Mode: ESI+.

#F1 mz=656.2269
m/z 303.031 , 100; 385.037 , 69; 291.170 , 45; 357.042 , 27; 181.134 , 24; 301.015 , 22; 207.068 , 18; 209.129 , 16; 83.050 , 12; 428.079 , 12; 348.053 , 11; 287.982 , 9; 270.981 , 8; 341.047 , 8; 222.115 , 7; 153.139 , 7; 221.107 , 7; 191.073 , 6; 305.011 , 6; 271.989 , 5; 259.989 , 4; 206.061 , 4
Low-mass fragments fit 153.139 C9H17N2+, 83.050 C5H7O+. Formula candidates: C32H38N3O10S+ (score 0.28, explains 100%). Elutes at 8.4 min.

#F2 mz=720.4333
m/z 100.076 , 100 <C5H10NO+>; 261.160 , 42 <C15H21N2O2+>; 289.155 , 30 <C16H21N2O3+>; 402.239 , 16 <C22H32N3O4+>; 86.097 , 11 <C5H12N+>; 216.966 , 8; 120.081 , 7 <C8H10N+>; 216.993 , 5; 154.123 , 4 <C9H16NO+>
[M+H]+ of C40H57N5O7; a weak lead is Carfilzomib, CC(C)CC(NC(=O)C(CCc1ccccc1)NC(=O)CN1CCOCC1)C(=O)NC(Cc1ccccc1)C(=O)NC(CC(C)C)C(=O)C1(C)CO1 or something close to it. Estimated probability 0.63. Elutes at 8.5 min.
Ranked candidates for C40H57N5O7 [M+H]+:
  Carfilzomib, CC(C)CC(NC(=O)C(CCc1ccccc1)NC(=O)CN1CCOCC1)C(=O)NC(Cc1ccccc1)C(=O)NC(CC(C)C)C(=O)C1(C)CO1, p=63%
  something else, p=37%

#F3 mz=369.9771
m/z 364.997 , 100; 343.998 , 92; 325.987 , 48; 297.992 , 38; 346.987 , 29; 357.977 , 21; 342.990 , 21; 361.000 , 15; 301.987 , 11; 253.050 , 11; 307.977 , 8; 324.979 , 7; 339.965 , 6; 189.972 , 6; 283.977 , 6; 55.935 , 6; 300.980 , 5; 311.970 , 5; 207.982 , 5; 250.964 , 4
Reads as iron adduct ion (FeC16H10O7+). Estimated probability 0.57. Elutes at 8.5 min.

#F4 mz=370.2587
m/z 74.097 , 100 <C4H12N+>; 327.061 , 11; 58.066 , 10 <C3H8N+>; 57.071 , 10 <C4H9+>; 219.150 , 6; 219.174 , 6 <C15H23O+>
Tentative composition C20H36NO5+. Estimated probability 0.86. Elutes at 8.8 min.

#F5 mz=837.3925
m/z 99.092 , 100 <C5H11N2+>; 97.077 , 38 <C5H9N2+>; 101.108 , 28 <C5H13N2+>; 219.161 , 18 <C12H19N4+>; 56.050 , 18 <C3H6N+>; 70.066 , 18 <C4H8N+>; 98.084 , 18; 451.160 , 15 <C22H27O10+>; 58.066 , 14 <C3H8N+>; 423.169 , 7; 555.878 , 5; 586.140 , 5; 187.222 , 5
C43H57N4O13+; most likely C43H56N4O13 as [M+H]+. No structure assigned. Estimated probability 0.87. Elutes at 8.6 min.
Ranked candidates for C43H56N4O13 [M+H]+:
  COC1C=COC2(C)Oc3c(C)c(O)c4c(O)c(c(C=NN5CCN(C)CC5)c(O)c4c3C2=O)NC(=O)C(C)=CC=CC(C)(O)C(=O)C(C)C(O)C(C)C(OC(C)=O)C1C, p=16%
  something else, p=84%

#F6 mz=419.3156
m/z 71.086 , 100 <C5H11+>; 149.024 , 80 <C8H5O3+>; 57.071 , 50 <C4H9+>; 85.102 , 42 <C6H13+>; 148.075 , 6; 303.330 , 5; 129.055 , 4 <C6H9O3+>; 241.160 , 4; 161.935 , 4; 204.935 , 4
C26H43O4+; most likely C26H42O4 as [M+H]+. No structure assigned. Estimated probability 0.96. Elutes at 8.6 min.
Ranked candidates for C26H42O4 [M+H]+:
  Diisononyl phthalate, CC(C)CCCCCCOC(=O)c1ccccc1C(=O)OCCCCCCC(C)C, p=30%
  Bis(3,5,5-trimethylhexyl) phthalate, CC(CCOC(=O)c1ccccc1C(=O)OCCC(C)CC(C)(C)C)CC(C)(C)C, p=5%
  bis(2,4-dimethylheptyl) benzene-1,2-dicarboxylate, CCCC(C)CC(C)COC(=O)c1ccccc1C(=O)OCC(C)CC(C)CCC, p=3%
  something else, p=62%

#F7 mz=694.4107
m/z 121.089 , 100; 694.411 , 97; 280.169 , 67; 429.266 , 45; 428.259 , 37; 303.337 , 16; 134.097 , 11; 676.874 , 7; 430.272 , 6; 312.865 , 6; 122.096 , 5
Low-mass fragments fit 134.097 C9H12N+, 122.096 C8H12N+. Formula candidates: C44H56NO6+ (score 0.45, explains 81%). Elutes at 8.6 min.

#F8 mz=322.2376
m/z 74.097 , 100 <C4H12N+>; 217.034 , 22; 69.034 , 10 <C4H5O+>; 57.071 , 8 <C4H9+>; 299.061 , 8; 254.100 , 8; 183.056 , 8; 166.058 , 7; 303.311 , 6; 182.053 , 6; 303.346 , 5; 167.060 , 5; 217.009 , 5; 181.050 , 5; 184.057 , 4
C19H32NO3+; most likely C19H31NO3 as [M+H]+. No structure assigned. Estimated probability 0.75. Elutes at 8.6 min.
Ranked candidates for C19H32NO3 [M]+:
  CC[N+](C)(C)CC1C(=O)OC23C(CCC4(C)OC42)C(C)CCC13, p=11%
  something else, p=89%

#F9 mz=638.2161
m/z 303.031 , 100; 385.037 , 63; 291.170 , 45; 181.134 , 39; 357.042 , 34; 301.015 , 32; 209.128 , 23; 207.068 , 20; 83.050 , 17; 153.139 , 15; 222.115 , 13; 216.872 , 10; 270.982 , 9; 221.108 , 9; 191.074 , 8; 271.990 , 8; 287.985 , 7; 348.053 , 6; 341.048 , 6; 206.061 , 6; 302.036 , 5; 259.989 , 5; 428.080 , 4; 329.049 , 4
Low-mass fragments fit 153.139 C9H17N2+, 83.050 C5H7O+. Elutes at 8.4 min.

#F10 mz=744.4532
m/z 109.065 , 100 <C7H9O+>; 174.113 , 45 <C8H16NO3+>; 83.050 , 28 <C5H7O+>; 303.335 , 12; 71.050 , 11 <C4H7O+>; 215.127 , 9 <C11H19O4+>; 156.102 , 8 <C8H14NO2+>; 88.076 , 6 <C4H10NO+>; 116.071 , 5 <C5H10NO2+>; 688.167 , 4
Tentative composition C38H66NO13+. Estimated probability 0.65. Elutes at 8.4 min.

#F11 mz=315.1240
m/z 171.055 , 100 <C10H7N2O+>; 145.076 , 12 <C9H9N2+>; 315.124 , 11 <C19H15N4O+ precursor>
C19H15N4O+; most likely C19H14N4O as [M+H]+. No structure assigned. Estimated probability 0.89. Elutes at 8.7 min.
Ranked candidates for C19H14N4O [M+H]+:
  1,3-di(quinolin-6-yl)urea, O=C(Nc1ccc2ncccc2c1)Nc1ccc2ncccc2c1, p=27%
  1,3-di(quinolin-8-yl)urea, O=C(Nc1cccc2cccnc12)Nc1cccc2cccnc12, p=7%
  1,3-di(isoquinolin-5-yl)urea, O=C(Nc1cccc2cnccc12)Nc1cccc2cnccc12, p=4%
  1,3-di(quinolin-5-yl)urea, O=C(Nc1cccc2ncccc12)Nc1cccc2ncccc12, p=3%
  something else, p=59%

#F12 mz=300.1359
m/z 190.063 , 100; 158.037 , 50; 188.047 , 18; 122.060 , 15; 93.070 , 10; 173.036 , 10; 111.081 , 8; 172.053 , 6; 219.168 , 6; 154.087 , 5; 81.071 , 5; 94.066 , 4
Formula candidates: C14H23NO4P+ (score 0.72, explains 72%). Top candidate: [M+H]+ of C14H22NO4P. Under C14H23NO4P+: main product ions: 190.063 C7H13NO3P+, 188.047 C7H11NO3P+, 173.036 C7H10O3P+, 122.060 C7H8NO+, 111.081 C7H11O+, 94.066 C6H8N+, 93.070 C7H9+, 81.071 C6H9+. Elutes at 8.8 min.

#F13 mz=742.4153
m/z 742.415 , 100 <C40H57N5NaO7+ precursor>; 543.297 , 35 <C32H39N4O4+>; 588.312 , 20; 724.400 , 14; 396.226 , 11 <C21H31N3NaO3+>; 303.321 , 10; 328.164 , 8 <C16H23N3NaO3+>; 100.076 , 6 <C5H10NO+>; 551.733 , 6; 118.949 , 5; 120.035 , 4
[M+Na]+ of C40H57N5O7; a weak lead is Carfilzomib, CC(C)CC(NC(=O)C(CCc1ccccc1)NC(=O)CN1CCOCC1)C(=O)NC(Cc1ccccc1)C(=O)NC(CC(C)C)C(=O)C1(C)CO1 or something close to it. Estimated probability 0.52. Elutes at 8.5 min.
Ranked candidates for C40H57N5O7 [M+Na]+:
  Carfilzomib, CC(C)CC(NC(=O)C(CCc1ccccc1)NC(=O)CN1CCOCC1)C(=O)NC(Cc1ccccc1)C(=O)NC(CC(C)C)C(=O)C1(C)CO1, p=42%
  something else, p=58%

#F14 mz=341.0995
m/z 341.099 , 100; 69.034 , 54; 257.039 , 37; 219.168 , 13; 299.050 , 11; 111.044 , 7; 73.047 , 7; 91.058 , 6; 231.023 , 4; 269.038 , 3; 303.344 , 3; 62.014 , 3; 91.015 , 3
The ion is C17H18NaO6+. This ion alone may not settle the call. Elutes at 8.7 min.

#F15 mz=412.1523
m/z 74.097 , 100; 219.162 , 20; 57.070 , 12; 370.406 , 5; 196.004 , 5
Low-mass fragments fit 74.097 C4H12N+, 57.070 C4H9+. Elutes at 8.7 min.

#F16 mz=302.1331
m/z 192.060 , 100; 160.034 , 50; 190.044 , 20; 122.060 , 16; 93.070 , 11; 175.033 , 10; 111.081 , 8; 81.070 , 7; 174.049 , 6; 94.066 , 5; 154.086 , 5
Low-mass fragments fit 122.060 C7H8NO+, 111.081 C7H11O+, 94.066 C6H8N+, 93.070 C7H9+, 81.070 C6H9+. Elutes at 8.7 min.

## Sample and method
MS platform: Q Exactive HF
Preparation in this study: Mixture of known natural product standards analysed on a Q Exactive HF with DDA MS/MS or all-ion fragmentation.
Material: mixture of known natural products
Method: data dependent acquisition MS/MS (DDA), Q Exactive HF
Run type: standard
Study: DDA MS/MS and AIF of a mixture of known Natural Products.
MassIVE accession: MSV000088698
